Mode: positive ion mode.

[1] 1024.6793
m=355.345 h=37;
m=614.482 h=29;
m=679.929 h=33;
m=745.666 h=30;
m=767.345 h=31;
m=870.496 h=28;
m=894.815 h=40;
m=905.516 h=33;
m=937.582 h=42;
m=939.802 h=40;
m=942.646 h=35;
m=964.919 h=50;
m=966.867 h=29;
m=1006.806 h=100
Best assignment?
Best ion formula, uncertain: C52H98NO18+. A better scan would help confirm this. Some main peaks are unassigned, so the spectrum may be mixed. RT = 1074 s

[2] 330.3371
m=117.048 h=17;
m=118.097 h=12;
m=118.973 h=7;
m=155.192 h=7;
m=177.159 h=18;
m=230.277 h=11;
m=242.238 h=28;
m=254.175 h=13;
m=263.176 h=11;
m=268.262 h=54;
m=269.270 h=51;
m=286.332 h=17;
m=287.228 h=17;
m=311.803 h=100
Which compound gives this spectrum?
Best ion formula, uncertain: C20H44NO2+. Some main peaks are unassigned, so the spectrum may be mixed. RT = 1076 s

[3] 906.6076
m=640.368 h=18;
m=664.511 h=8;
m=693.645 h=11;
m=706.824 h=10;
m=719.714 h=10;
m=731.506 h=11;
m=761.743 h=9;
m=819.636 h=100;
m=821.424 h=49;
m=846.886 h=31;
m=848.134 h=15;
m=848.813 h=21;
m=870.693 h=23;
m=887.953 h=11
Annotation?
Best ion formula, uncertain: C47H89NO13P+. A better scan would help confirm this. Some main peaks are unassigned, so the spectrum may be mixed. RT = 1080 s

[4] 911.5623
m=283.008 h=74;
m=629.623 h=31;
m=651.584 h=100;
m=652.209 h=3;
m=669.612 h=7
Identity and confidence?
Ion C47H85NaO13P+, likely [M+Na]+ of C47H85O13P; structure open. A better scan would help confirm this. RT = 1083 s

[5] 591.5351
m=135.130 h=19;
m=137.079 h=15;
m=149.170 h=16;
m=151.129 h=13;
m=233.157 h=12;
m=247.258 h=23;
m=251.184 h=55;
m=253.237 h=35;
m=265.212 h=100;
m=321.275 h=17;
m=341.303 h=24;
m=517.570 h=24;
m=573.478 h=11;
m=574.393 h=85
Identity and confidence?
Best ion formula, uncertain: C38H71O4+. Some main peaks are unassigned, so the spectrum may be mixed. RT = 1083 s

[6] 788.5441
m=603.557 h=100 [C36H75O6+];
m=646.554 h=15;
m=647.547 h=13;
m=729.517 h=8;
m=744.533 h=15 [C41H77O9P+•];
m=745.526 h=11 [C40H76NO9P+•]
Annotation?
Ion C42H79NO10P+, likely [M+H]+ of C42H78NO10P; structure open. Likely class: Glycerophospholipids. A better scan would help confirm this. RT = 1092 s

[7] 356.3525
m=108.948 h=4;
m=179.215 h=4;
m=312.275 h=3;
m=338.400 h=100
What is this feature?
Composition C22H46NO2+; not identified further. Some main peaks are unassigned, so the spectrum may be mixed. RT = 1093 s

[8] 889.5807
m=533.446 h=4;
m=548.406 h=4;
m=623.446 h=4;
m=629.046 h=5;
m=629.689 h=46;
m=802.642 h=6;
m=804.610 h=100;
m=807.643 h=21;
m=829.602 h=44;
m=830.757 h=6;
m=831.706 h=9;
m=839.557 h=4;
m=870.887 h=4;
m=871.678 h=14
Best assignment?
Best ion formula, uncertain: C47H86O13P+. A better scan would help confirm this. Some main peaks are unassigned, so the spectrum may be mixed. RT = 1095 s

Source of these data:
Species: Homo sapiens
Acquired on: LTQ Orbitrap Velos
Preparation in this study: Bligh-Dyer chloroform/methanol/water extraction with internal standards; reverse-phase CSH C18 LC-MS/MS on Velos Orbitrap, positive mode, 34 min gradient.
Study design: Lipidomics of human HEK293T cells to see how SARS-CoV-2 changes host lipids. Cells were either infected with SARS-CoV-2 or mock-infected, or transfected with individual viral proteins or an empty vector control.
Time: 48 h
Strain: HEK293T
Material: cells
Study: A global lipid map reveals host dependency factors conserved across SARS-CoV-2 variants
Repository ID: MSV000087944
